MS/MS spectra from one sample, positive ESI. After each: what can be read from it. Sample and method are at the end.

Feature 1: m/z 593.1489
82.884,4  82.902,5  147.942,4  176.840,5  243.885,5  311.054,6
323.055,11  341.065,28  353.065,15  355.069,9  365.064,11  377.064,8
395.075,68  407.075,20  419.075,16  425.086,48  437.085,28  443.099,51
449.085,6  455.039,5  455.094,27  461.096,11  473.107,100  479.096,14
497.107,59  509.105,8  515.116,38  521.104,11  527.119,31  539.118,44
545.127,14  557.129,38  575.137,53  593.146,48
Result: Ion C27H29O15+, likely [M+H]+ of C27H28O15; structure open. tR 2.0 min.

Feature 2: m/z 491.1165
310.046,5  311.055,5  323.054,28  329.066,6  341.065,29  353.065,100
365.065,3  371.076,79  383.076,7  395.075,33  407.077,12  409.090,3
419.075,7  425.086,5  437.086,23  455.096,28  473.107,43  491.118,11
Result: Ion C23H23O12+, likely [M+H]+ of C23H22O12; structure open. tR 3.6 min.
Peak assignments: 311.055: C17H11O6+; 323.054: C18H11O6+; 329.066: C17H13O7+; 341.065: C18H13O7+; 371.076: C19H15O8+; 383.076: C20H15O8+; 407.077: C22H15O8+ (CH8O4 lost); 425.086: C22H17O9+ (CH6O3 lost); 437.086: C23H17O9+ (3 H2O lost); 473.107: C23H21O11+ (H2O lost); 491.118: C23H23O12+ (precursor)

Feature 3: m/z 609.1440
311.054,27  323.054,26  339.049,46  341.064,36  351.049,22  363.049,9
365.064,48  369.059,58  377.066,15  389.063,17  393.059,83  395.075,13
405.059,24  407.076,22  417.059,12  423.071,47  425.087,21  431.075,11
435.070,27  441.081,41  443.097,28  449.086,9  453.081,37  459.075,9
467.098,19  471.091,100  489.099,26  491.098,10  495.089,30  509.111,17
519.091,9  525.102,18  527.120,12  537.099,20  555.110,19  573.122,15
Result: Ion C27H29O16+, likely [M+H]+ of C27H28O16; structure open. tR 3.6 min.

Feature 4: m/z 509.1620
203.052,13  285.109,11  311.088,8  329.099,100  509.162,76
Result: Ion C22H30NaO12+, likely [M+Na]+ of C22H30O12; structure open. tR 4.0 min.

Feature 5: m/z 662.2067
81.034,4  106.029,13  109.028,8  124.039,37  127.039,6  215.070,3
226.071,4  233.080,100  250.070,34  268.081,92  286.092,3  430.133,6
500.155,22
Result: Mass differences fit C6H10O5 to 500.155. Small ions: 127.039 C6H7O3+, 124.039 C6H6NO2+, 109.028 C6H5O2+. tR 4.5 min.

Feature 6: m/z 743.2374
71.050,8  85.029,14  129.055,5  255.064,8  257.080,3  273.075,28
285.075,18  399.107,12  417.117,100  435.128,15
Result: Ion C33H43O19+, likely [M+H]+ of C33H42O19; structure open. tR 4.5 min.

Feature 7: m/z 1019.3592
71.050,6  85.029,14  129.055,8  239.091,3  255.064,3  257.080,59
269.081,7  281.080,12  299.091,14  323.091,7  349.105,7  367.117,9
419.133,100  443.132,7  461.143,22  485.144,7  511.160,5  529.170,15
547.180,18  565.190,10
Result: Small ions: 129.055 C6H9O3+, 85.029 C4H5O2+, 71.050 C4H7O+. tR 4.8 min.

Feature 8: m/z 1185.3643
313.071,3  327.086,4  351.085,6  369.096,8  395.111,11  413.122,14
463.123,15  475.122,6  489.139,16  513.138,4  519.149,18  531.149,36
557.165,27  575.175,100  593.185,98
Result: Ion formula C56H65O28+; adduct and structure open. Another ion of the same compound would help confirm this. Some main peaks are unassigned, so the spectrum may be mixed. tR 5.0 min.

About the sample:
Source: Senna alexandrina
Acquired on: Orbitrap Fusion
Material: stem
Setting: botanical garden, adult live plants
Project: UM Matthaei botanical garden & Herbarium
